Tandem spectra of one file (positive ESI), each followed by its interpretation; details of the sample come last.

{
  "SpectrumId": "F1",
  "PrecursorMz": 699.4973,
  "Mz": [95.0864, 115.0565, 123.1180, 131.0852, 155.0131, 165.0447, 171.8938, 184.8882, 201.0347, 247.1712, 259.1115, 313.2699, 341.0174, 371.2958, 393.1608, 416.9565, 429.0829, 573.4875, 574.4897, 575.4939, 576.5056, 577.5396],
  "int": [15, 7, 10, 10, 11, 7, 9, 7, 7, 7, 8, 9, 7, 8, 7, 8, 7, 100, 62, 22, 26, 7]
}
[M+H]+ of C39H71O8P; probably CCC=CCC=CCC=CCCCCCCCC(=O)OC(COC(=O)CCCCCCCCCCCCCCC)COP(=O)(O)OCC or a near isomer. Eluted at 12.2 min.
Peak assignments: 573.4875: C37H65O4+; 371.2958: C25H39O2+; 259.1115: C19H15O+; 131.0852: C10H11+; 95.0864: C7H11+
Possible structures for C39H71O8P [M+H]+ (probability): CCC=CCC=CCC=CCCCCCCCC(=O)OC(COC(=O)CCCCCCCCCCCCCCC)COP(=O)(O)OCC 0.13; CCCCC=CCC=CCCCCCCCC(=O)OC(COC(=O)CCCCCCCC=CCCCCCCC)COP(=O)(O)OCC 0.08; CCC=CCC=CCC=CCCCCCCCCCC(=O)OC(COC(=O)CCCCCCCCCCCCC)COP(=O)(O)OCC 0.07; CCCC=CCC=CCCCCCCCC(=O)OC(COC(=O)CCCCCCCC=CCCCCCCCC)COP(=O)(O)OCC 0.06; CCCCCC=CCC=CCCCCCCCC(=O)OC(COC(=O)CCCCCCCC=CCCCCCC)COP(=O)(O)OCC 0.06; none of these 0.60

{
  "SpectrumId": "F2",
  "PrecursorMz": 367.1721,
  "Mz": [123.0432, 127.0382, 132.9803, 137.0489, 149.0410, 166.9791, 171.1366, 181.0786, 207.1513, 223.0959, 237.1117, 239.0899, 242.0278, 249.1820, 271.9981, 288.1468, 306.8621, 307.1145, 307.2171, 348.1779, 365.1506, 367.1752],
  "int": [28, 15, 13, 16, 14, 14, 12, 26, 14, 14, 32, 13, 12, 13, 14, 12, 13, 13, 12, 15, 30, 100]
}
Formula: undetermined. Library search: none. Eluted at 12.2 min.

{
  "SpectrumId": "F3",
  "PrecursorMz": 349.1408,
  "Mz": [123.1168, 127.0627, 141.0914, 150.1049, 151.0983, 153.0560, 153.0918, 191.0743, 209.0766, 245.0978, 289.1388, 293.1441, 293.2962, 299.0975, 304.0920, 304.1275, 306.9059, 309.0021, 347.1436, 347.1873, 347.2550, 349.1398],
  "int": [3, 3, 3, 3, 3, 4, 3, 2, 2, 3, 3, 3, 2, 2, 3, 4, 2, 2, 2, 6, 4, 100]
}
By mass alone: 141.0914 C8H13O2+, 123.1168 C9H15+. Formula: undetermined. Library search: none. Eluted at 12.1 min.

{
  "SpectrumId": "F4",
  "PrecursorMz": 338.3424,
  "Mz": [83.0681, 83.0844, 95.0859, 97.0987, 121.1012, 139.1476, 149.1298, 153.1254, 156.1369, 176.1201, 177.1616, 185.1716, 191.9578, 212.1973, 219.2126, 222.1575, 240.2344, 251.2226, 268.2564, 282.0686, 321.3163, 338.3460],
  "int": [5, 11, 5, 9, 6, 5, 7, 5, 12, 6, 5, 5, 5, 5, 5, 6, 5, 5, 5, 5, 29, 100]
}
Mass differences fit NH3 to 321.3163. By mass alone: 139.1476 C10H19+, 121.1012 C9H13+, 95.0859 C7H11+. Formula: undetermined. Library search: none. Eluted at 12.1 min.

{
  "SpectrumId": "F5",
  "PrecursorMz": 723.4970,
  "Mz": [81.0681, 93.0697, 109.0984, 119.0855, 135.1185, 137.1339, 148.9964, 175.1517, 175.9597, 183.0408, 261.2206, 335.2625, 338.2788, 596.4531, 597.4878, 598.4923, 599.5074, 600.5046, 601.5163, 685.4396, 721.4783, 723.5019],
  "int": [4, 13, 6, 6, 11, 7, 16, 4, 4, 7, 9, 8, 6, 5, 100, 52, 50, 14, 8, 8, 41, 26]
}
Likely formula C41H71O8P ([M+H]+, ion C41H72O8P+). Eluted at 12.1 min.
Peak assignments: 723.5019: C41H72O8P+ (precursor); 601.5163: C39H69O4+; 598.4923: C39H66O4+•; 261.2206: C18H29O+; 183.0408: C5H12O5P+; 119.0855: C9H11+; 93.0697: C7H9+
Possible structures for C41H71O8P [M+H]+ (probability): CCC=CCC=CCC=CCCCCCCCC(=O)OC(COC(=O)CCCCCCCC=CCC=CCCCCC)COP(=O)(O)OCC 0.30; none of these 0.70

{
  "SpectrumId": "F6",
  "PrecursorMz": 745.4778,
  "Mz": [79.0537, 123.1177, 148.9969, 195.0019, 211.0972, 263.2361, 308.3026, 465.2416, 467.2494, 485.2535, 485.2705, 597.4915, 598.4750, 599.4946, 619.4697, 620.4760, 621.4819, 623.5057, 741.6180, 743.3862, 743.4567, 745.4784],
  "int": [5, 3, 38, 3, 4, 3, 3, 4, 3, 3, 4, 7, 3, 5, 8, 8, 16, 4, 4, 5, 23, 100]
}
Likely formula C41H71O8P ([M+Na]+, ion C41H71NaO8P+). Likely class: Glycerophospholipids. Another ion of the same compound would help confirm this. Eluted at 12.2 min.
Peak assignments: 745.4784: C41H71NaO8P+ (precursor); 621.4819: C39H66NaO4+; 465.2416: C25H38O6P+; 263.2361: C18H31O+; 211.0972: C11H15O4+; 195.0019: C3H9NaO6P+; 148.9969: C2H7NaO4P+; 123.1177: C9H15+; 79.0537: C6H7+

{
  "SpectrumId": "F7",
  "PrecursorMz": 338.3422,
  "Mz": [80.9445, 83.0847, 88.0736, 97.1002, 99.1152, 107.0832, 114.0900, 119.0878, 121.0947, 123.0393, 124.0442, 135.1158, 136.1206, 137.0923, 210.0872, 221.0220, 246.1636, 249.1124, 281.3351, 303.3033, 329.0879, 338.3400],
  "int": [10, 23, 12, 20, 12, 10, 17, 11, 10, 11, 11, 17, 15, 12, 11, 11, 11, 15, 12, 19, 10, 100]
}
Tentatively the lipid FA 22:1 amide (C22H43NO, [M+H]+). Eluted at 12.1 min.

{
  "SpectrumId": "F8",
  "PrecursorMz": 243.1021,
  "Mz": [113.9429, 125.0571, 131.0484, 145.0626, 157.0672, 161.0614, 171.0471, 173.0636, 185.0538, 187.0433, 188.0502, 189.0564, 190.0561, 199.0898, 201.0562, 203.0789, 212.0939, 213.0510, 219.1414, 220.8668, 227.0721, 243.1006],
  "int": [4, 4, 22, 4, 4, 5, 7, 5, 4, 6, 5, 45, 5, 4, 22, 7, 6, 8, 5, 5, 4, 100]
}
Composition C15H15O3+; not identified further. Eluted at 12.1 min.

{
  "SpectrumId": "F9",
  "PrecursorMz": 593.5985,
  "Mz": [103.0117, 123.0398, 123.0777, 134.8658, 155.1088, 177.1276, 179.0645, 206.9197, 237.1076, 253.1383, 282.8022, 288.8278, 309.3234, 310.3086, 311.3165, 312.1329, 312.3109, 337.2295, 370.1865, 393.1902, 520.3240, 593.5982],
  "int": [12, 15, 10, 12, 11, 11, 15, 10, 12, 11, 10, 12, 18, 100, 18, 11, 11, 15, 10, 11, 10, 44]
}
Best ion formula, uncertain: C38H77N2O2+. Eluted at 12.2 min.

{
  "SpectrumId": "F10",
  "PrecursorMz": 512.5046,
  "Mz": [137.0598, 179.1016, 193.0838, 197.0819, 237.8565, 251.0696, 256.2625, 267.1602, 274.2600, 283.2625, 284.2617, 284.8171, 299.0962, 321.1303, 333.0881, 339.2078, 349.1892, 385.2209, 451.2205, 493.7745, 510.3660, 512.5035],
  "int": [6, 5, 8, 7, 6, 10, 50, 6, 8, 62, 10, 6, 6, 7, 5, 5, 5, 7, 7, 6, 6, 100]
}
Best ion formula, uncertain: C32H66NO3+. Eluted at 12.0 min.
Peak assignments: 512.5035: C32H66NO3+ (precursor); 283.2625: C18H35O2+; 256.2625: C16H34NO+

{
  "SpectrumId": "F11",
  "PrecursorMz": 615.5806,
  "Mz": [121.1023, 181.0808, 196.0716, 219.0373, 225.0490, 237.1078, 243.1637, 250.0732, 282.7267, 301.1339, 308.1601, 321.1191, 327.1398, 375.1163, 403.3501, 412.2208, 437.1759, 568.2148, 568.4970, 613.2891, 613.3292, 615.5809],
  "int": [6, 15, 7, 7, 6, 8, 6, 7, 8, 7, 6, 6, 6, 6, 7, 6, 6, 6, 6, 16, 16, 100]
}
Best ion formula, uncertain: C38H76N2NaO2+. Another ion of the same compound would help confirm this. Eluted at 12.2 min.

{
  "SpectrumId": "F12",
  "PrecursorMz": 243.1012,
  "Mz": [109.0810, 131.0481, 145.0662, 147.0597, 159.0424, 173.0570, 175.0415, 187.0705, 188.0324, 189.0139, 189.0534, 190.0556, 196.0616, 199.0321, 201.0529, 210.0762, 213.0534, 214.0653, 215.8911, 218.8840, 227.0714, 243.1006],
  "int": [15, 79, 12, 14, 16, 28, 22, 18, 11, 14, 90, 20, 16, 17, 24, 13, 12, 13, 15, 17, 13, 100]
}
Composition C15H15O3+; not identified further. Eluted at 12.1 min.

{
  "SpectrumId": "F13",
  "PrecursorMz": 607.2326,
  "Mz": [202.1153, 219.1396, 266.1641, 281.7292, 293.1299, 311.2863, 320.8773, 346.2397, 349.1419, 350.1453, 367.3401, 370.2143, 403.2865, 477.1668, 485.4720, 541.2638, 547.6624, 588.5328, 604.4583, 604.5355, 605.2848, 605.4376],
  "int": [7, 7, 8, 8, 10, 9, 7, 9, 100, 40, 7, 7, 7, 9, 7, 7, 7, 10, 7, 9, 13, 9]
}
Formula: undetermined. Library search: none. Eluted at 12.2 min.

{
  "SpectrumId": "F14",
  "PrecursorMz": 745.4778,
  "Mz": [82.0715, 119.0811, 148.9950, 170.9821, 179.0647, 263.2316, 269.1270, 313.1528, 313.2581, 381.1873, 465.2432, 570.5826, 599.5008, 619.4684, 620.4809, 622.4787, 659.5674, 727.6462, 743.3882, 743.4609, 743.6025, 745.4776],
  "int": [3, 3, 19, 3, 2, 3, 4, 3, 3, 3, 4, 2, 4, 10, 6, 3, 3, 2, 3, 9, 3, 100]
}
Composition C41H71NaO8P+; not identified further. Another ion of the same compound would help confirm this. Eluted at 12.2 min.

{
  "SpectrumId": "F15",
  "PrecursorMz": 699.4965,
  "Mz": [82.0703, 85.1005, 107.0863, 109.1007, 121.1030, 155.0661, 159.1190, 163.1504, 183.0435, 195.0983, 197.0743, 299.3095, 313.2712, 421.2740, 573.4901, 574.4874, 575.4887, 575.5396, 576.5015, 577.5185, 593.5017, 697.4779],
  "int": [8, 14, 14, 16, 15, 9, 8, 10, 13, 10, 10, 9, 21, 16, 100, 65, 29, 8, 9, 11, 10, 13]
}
Likely formula C39H71O8P ([M+H]+, ion C39H72O8P+). Eluted at 12.2 min.
Peak assignments: 577.5185: C37H69O4+; 575.5396: C38H71O3+; 573.4901: C37H65O4+; 183.0435: C12H7O2+; 109.1007: C8H13+; 107.0863: C8H11+; 85.1005: C6H13+
Possible structures for C39H71O8P [M+H]+ (probability): CCC=CCC=CCC=CCCCCCCCC(=O)OC(COC(=O)CCCCCCCCCCCCCCC)COP(=O)(O)OCC 0.13; CCCCC=CCC=CCCCCCCCC(=O)OC(COC(=O)CCCCCCCC=CCCCCCCC)COP(=O)(O)OCC 0.08; CCCC=CCC=CCCCCCCCC(=O)OC(COC(=O)CCCCCCCC=CCCCCCCCC)COP(=O)(O)OCC 0.07; CCCC=CCCCCCCCC(=O)OCC(COP(=O)(O)OCC)OC(=O)CCCCCCCCCC=CCC=CCCCCCC 0.06; CCCCCC=CCC=CCC=CCCCCCCCCC(=O)OC(COC(=O)CCCCCCCCCCC)COP(=O)(O)OCC 0.06; none of these 0.60

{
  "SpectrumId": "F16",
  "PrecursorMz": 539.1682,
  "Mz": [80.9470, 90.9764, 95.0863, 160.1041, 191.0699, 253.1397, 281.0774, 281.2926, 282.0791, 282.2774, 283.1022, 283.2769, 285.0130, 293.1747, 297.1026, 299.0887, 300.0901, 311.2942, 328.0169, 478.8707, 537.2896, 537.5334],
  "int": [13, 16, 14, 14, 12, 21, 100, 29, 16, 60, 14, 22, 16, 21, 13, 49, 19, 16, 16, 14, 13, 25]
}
Best ion formula, uncertain: C30H28NaO8+. Eluted at 12.3 min.

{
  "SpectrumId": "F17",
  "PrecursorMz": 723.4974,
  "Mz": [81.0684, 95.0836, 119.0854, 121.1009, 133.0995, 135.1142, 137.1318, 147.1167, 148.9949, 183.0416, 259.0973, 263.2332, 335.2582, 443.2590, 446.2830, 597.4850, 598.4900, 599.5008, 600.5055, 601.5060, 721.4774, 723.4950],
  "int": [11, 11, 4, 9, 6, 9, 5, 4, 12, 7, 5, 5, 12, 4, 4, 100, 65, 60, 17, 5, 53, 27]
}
Likely formula C41H71O8P ([M+H]+, ion C41H72O8P+). Eluted at 12.1 min.

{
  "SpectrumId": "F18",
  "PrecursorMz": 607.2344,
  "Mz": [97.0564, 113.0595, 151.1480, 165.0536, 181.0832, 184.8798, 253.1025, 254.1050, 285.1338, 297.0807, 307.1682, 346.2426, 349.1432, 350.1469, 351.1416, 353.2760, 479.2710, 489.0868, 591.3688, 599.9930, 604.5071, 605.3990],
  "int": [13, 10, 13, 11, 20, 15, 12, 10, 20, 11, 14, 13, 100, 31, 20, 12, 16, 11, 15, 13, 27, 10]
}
By mass alone: 151.1480 C11H19+. Formula: undetermined. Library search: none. Eluted at 12.2 min.

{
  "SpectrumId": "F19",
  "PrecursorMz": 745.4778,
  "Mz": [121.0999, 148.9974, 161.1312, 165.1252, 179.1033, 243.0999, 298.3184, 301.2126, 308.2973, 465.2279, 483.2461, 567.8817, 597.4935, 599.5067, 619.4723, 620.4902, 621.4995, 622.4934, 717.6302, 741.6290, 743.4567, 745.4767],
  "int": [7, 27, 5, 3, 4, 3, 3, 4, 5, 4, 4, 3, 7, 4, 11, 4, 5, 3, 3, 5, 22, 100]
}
Best ion formula, uncertain: C41H71NaO8P+. This scan alone may not settle the call. Eluted at 12.3 min.

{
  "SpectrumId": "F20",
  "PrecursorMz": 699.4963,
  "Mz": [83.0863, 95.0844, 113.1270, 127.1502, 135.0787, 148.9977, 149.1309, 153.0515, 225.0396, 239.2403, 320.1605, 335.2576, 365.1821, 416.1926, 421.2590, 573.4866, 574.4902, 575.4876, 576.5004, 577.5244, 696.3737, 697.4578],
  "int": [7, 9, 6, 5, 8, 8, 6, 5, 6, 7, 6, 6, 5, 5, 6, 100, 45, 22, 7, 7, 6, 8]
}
[M+H]+ of C39H71O8P; probably CCCCCC=CCC=CCCCCCCCC(=O)OC(COC(=O)CCCCCCCC=CCCCCCC)COP(=O)(O)OCC or a near isomer. Likely class: Glycerophospholipids. Eluted at 12.2 min.
Peak assignments: 573.4866: C37H65O4+; 335.2576: C21H35O3+; 83.0863: C6H11+
Possible structures for C39H71O8P [M+H]+ (probability): CCC=CCC=CCC=CCCCCCCCC(=O)OC(COC(=O)CCCCCCCCCCCCCCC)COP(=O)(O)OCC 0.11; CCCCC=CCC=CCCCCCCCC(=O)OC(COC(=O)CCCCCCCC=CCCCCCCC)COP(=O)(O)OCC 0.10; CCCCCC=CCC=CCCCCCCCC(=O)OC(COC(=O)CCCCCCCC=CCCCCCC)COP(=O)(O)OCC 0.07; CCCCCC=CCCCCCCCC(=O)OCC(COP(=O)(O)OCC)OC(=O)CCCCCCCC=CCC=CCCCCCC 0.05; CCC=CCC=CCC=CCCCCCCCCCC(=O)OC(COC(=O)CCCCCCCCCCCCC)COP(=O)(O)OCC 0.05; none of these 0.62

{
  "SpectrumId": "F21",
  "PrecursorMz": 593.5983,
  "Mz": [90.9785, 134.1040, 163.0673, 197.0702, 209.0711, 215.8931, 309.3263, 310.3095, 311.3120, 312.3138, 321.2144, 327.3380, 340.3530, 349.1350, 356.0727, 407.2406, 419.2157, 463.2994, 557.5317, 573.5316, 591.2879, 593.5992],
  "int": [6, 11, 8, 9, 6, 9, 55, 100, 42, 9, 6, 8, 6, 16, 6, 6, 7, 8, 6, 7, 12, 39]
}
[M+H]+ of C38H76N2O2; a weak lead is CCCCCCCCCCCCCCCCCC(=O)NCCNC(=O)CCCCCCCCCCCCCCCCC or something close to it. Eluted at 12.2 min.
Peak assignments: 593.5992: C38H77N2O2+ (precursor); 327.3380: C20H43N2O+; 310.3095: C20H40NO+; 309.3263: C20H41N2+
Possible structures for C38H76N2O2 [M+H]+ (probability): CCCCCCCCCCCCCCCCCC(=O)NCCNC(=O)CCCCCCCCCCCCCCCCC 0.51; CC(C)CCCCCCCCCCCCCCC(=O)NCCNC(=O)CCCCCCCCCCCCCCC(C)C 0.08; none of these 0.41

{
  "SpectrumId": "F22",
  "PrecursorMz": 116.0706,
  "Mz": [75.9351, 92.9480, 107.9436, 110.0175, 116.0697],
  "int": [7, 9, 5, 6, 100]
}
Best ion formula, uncertain: C5H10NO2+. Eluted at 12.1 min.

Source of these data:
Instrument: maXis 4G
Run type: blank
Method: maXis 4G LC-MS
Study: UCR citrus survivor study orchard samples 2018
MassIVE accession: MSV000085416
